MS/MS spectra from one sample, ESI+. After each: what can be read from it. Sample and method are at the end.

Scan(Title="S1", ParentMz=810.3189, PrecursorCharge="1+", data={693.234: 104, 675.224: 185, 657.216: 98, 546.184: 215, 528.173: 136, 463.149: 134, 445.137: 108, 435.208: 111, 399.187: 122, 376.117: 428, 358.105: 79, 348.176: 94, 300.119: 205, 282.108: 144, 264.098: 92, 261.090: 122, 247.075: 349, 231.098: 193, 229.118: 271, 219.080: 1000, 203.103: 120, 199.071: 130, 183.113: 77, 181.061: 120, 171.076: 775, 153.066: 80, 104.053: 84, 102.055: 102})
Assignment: Tentative composition C31H52N7O16S+. Eluted at 2.9 min.
Ranked candidates for C31H51N7O16S [M+H]+: CSCCC(NC(=O)C(N)CC(=O)O)C(=O)NC(CCC(=O)O)C(=O)NC(CO)C(=O)NC(C(=O)NC(CCC(=O)O)C(=O)NC(C(=O)O)C(C)C)C(C)O (in silico), p=12%; not listed, p=88%
Assigned peaks: 102.055 C4H8NO2+; 104.053 C4H10NS+; 153.066 C7H9N2O2+; 171.076 C7H11N2O3+; 181.061 C8H9N2O3+; 183.113 C9H15N2O2+; 199.071 C8H11N2O4+; 203.103 C8H15N2O4+; 229.118 C10H17N2O4+; 231.098 C9H15N2O5+; 264.098 C12H14N3O4+; 358.105 C18H12N7O2+

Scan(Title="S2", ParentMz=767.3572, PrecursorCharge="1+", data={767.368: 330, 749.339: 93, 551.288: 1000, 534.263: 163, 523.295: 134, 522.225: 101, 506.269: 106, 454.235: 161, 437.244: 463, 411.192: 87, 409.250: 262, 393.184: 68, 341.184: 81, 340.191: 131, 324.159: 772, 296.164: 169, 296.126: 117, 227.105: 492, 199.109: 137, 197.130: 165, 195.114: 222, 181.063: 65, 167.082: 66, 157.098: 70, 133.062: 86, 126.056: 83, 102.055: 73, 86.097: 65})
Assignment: Small ions: 102.055 C4H8NO2+, 86.097 C5H12N+. Eluted at 3.0 min.

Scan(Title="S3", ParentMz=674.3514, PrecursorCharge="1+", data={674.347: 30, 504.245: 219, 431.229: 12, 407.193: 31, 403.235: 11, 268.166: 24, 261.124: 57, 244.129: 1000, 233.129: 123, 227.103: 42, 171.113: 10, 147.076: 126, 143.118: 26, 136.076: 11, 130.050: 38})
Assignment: Tentatively CC(N)C(=O)NC(C(=O)N1CCCC1C(=O)NC(Cc1ccc(O)cc1)C(=O)N1CCCC1C(=O)NC(CCC(N)=O)C(=O)O)C(C)C or a related isomer (C32H47N7O9, [M+H]+). Eluted at 3.0 min.
Ranked candidates for C32H47N7O9 [M+H]+: CC(N)C(=O)NC(C(=O)N1CCCC1C(=O)NC(Cc1ccc(O)cc1)C(=O)N1CCCC1C(=O)NC(CCC(N)=O)C(=O)O)C(C)C, p=52%; not listed, p=48%
Assigned peaks: 147.076 C5H11N2O3+; 233.129 C13H17N2O2+; 244.129 C10H18N3O4+; 261.124 C14H17N2O3+; 504.245 C24H34N5O7+ (loss of C8H14N2O2); 674.347 C32H48N7O9+ precursor

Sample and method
Organism: Escherichia coli
Acquired on: Orbitrap ID-X
Preparation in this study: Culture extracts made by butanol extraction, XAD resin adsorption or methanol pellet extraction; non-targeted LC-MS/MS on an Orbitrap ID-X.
Extract: methanol pellet extraction
Method: Orbitrap ID-X LC-MS/MS
Medium: LB
Data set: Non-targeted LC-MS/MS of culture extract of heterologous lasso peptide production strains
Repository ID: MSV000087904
